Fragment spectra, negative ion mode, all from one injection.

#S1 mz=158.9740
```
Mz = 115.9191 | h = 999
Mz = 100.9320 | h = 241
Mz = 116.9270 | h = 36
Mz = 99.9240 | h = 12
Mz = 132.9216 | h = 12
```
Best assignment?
Likely inorganic or metal-containing ion. RT = 9.2 min CE 30.

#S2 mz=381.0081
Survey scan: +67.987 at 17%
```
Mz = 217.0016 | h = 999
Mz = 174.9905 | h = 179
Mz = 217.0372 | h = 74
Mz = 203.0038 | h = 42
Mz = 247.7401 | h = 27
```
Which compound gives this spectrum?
Tentative formulas, best first: C9H10N4O11P- (score 0.22, explains 92%). RT = 9.2 min CE 30.

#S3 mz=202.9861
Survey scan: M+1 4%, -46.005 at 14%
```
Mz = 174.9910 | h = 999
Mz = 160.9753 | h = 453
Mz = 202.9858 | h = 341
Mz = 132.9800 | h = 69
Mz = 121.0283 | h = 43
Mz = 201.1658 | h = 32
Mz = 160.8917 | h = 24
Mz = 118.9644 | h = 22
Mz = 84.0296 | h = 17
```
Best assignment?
Tentative formulas, best first: C5H4N2O5P- (score 0.36, explains 76%). Neutral losses: CO to 174.9910, C2H2O to 160.9753. RT = 9.2 min CE 30.

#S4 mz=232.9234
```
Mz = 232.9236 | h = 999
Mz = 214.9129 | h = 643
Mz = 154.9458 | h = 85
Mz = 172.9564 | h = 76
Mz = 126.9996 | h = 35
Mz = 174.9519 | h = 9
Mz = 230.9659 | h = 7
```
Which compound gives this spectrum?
Likely inorganic or metal-containing ion. RT = 9.2 min CE 30.

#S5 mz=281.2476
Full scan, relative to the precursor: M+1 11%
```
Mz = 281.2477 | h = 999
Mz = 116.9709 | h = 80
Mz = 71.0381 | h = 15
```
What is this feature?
Ion formula C18H33O2-; adduct and structure open. This scan alone may not settle the call. RT = 9.2 min CE 30.

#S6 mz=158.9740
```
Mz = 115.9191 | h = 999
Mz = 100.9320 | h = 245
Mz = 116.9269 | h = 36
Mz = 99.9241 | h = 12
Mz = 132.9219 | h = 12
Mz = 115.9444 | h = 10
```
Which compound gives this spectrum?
Likely inorganic or metal-containing ion. RT = 9.2 min CE 30.

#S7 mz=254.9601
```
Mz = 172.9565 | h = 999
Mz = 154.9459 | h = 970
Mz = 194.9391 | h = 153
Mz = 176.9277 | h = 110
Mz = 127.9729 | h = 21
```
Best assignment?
Likely inorganic or metal-containing ion. The spectrum may be mixed. RT = 9.2 min CE 30.

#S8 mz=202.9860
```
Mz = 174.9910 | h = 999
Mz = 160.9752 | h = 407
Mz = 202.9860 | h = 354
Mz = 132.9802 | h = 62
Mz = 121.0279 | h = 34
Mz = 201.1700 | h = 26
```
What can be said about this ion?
Tentative formulas, best first: C6H4ClN2O4- (score 0.31, explains 85%). Neutral losses: CO to 174.9910, C2H2O to 160.9752. RT = 9.2 min CE 30.

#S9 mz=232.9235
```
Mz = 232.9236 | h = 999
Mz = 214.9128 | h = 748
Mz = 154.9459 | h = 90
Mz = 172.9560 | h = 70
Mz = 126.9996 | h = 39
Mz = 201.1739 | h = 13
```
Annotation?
Likely inorganic or metal-containing ion. RT = 9.2 min CE 30.

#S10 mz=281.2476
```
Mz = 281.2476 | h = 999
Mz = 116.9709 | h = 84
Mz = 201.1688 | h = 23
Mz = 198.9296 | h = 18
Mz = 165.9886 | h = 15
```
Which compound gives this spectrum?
Tentative composition C18H33O2-. RT = 9.2 min CE 30.

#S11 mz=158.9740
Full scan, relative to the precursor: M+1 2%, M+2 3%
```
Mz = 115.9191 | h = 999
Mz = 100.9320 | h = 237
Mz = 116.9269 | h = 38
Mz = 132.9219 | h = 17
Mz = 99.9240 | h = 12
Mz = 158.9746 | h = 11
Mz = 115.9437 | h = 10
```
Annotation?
Likely inorganic or metal-containing ion. RT = 9.2 min CE 30.

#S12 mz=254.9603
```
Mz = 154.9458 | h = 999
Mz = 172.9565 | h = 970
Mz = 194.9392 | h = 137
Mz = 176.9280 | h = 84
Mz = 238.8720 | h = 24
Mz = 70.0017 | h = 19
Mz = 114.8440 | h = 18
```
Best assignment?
Likely inorganic or metal-containing ion. The spectrum may be mixed. RT = 9.3 min CE 30.

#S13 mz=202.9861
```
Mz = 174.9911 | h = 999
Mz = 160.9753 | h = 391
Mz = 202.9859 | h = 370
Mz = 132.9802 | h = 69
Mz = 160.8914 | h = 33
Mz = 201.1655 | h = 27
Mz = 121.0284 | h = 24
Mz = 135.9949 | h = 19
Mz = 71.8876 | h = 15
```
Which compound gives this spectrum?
Tentative formulas, best first: C6H4ClN2O4- (score 0.36, explains 71%). Neutral losses: CO to 174.9911, C2H2O to 160.9753. RT = 9.3 min CE 30.

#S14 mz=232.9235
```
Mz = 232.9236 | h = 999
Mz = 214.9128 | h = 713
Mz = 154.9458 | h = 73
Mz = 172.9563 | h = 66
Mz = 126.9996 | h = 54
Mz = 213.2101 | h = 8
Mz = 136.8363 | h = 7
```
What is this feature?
Likely inorganic or metal-containing ion. RT = 9.3 min CE 30.

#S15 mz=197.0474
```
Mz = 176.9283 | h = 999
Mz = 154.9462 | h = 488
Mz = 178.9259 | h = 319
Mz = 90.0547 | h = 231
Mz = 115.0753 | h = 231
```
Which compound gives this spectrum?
Likely inorganic or metal-containing ion. This scan alone may not settle the call. RT = 9.3 min CE 30.

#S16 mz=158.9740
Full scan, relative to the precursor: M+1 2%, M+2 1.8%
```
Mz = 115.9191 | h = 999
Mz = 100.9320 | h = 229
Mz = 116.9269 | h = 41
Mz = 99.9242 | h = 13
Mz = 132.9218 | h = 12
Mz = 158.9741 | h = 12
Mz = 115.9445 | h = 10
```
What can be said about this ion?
Likely inorganic or metal-containing ion. RT = 9.3 min CE 30.

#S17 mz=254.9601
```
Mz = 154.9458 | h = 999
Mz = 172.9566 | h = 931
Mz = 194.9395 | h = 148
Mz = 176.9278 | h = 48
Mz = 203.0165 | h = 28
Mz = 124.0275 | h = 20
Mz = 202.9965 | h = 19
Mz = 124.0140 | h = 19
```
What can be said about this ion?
Likely inorganic or metal-containing ion. The spectrum may be mixed. RT = 9.3 min CE 30.

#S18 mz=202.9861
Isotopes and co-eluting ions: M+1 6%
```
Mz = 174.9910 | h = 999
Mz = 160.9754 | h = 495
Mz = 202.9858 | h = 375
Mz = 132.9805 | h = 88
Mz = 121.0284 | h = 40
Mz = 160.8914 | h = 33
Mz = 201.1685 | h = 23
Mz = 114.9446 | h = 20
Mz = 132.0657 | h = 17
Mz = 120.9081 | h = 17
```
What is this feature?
Tentative formulas, best first: C5H4N2O5P- (score 0.37, explains 68%). Neutral losses: CO to 174.9910, C2H2O to 160.9754. RT = 9.3 min CE 30.

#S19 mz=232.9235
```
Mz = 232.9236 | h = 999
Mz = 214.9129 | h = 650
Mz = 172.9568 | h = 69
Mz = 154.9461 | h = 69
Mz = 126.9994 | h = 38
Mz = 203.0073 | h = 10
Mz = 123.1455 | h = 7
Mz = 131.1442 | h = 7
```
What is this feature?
Likely inorganic or metal-containing ion. RT = 9.3 min CE 30.

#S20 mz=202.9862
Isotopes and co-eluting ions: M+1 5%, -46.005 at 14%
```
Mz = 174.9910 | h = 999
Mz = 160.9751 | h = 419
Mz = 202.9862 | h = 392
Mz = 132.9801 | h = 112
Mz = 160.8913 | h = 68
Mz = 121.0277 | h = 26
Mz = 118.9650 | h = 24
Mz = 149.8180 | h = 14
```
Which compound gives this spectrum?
Tentative formulas, best first: C5H4N2O5P- (score 0.35, explains 80%). Neutral losses: CO to 174.9910, C2H2O to 160.9751. RT = 9.4 min CE 30.

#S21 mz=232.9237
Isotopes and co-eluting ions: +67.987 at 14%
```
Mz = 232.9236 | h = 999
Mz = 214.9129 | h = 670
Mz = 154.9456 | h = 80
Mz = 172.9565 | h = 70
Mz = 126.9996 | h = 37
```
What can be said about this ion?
Likely inorganic or metal-containing ion. RT = 9.4 min CE 30.

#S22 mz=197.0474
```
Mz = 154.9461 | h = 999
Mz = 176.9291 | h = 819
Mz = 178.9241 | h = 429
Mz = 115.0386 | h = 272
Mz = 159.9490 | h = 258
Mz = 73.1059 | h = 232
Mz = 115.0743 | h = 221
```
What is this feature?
Likely inorganic or metal-containing ion. This scan alone may not settle the call. RT = 9.4 min CE 30.

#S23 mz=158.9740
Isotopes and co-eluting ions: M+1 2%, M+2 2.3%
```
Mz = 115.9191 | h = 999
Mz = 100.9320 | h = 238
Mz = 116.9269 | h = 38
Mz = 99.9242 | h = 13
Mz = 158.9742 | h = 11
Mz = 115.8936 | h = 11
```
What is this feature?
Likely inorganic or metal-containing ion. RT = 9.4 min CE 30.

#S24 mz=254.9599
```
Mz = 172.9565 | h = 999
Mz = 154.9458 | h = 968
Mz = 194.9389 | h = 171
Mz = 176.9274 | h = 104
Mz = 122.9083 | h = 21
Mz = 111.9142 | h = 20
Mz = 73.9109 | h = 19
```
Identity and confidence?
Likely inorganic or metal-containing ion. The spectrum may be mixed. RT = 9.4 min CE 30.

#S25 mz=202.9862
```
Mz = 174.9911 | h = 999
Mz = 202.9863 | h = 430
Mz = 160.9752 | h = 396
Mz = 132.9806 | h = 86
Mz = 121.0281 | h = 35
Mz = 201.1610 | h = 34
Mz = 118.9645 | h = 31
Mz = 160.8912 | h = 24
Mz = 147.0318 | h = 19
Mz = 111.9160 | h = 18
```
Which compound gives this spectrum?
Tentative formulas, best first: C6H4ClN2O4- (score 0.30, explains 67%). Neutral losses: CO to 174.9911, C2H2O to 160.9752. RT = 9.4 min CE 30.

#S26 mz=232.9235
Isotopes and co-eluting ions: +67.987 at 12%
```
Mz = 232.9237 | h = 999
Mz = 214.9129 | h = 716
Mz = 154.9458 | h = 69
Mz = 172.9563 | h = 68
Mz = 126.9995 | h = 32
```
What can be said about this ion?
Likely inorganic or metal-containing ion. RT = 9.4 min CE 30.

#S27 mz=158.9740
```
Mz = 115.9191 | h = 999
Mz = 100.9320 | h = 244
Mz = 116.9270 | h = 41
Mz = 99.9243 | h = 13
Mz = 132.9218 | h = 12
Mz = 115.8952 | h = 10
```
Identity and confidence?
Likely inorganic or metal-containing ion. RT = 9.4 min CE 30.

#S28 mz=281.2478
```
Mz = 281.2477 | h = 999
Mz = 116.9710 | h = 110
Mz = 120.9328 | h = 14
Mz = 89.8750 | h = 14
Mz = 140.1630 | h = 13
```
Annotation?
Ion formula C18H33O2-; adduct and structure open. RT = 9.4 min CE 30.

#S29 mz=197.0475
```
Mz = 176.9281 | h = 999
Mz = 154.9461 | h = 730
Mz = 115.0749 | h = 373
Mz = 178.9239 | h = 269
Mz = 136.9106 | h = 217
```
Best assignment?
Likely inorganic or metal-containing ion. This scan alone may not settle the call. RT = 9.4 min CE 30.

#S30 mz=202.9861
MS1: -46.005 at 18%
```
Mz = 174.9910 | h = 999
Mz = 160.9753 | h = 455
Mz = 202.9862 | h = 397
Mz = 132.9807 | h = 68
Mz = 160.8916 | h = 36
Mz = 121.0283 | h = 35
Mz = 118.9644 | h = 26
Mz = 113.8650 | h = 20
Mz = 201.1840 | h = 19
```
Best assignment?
Tentative formulas, best first: C6H4ClN2O4- (score 0.40, explains 76%). Neutral losses: CO to 174.9910, C2H2O to 160.9753. RT = 9.4 min CE 30.

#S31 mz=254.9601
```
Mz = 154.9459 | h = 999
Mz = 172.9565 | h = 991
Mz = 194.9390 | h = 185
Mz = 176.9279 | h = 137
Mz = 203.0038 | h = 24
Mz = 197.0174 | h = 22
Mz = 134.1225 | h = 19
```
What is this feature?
Likely inorganic or metal-containing ion. The spectrum may be mixed. RT = 9.4 min CE 30.

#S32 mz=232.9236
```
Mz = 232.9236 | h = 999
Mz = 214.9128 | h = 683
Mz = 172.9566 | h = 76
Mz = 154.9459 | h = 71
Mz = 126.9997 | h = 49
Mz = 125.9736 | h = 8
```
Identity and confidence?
Likely inorganic or metal-containing ion. RT = 9.4 min CE 30.

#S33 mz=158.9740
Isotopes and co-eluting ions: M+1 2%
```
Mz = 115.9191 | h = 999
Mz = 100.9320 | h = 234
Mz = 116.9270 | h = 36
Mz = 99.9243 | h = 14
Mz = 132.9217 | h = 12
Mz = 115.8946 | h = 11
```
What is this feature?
Likely inorganic or metal-containing ion. RT = 9.5 min CE 30.

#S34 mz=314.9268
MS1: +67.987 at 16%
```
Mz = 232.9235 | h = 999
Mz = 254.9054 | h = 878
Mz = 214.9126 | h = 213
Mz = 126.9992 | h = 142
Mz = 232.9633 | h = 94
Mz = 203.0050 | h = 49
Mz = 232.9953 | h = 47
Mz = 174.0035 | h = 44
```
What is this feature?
Likely inorganic or metal-containing ion. RT = 9.5 min CE 30.

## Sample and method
Organism or sample type: Homo sapiens
MS platform: Thermo Q Exactive Plus Orbitrap
Sample metadata: material: jejunum lumen supernatant; method: CSH, negative mode; time: time point 17; factor: Time point 17
Data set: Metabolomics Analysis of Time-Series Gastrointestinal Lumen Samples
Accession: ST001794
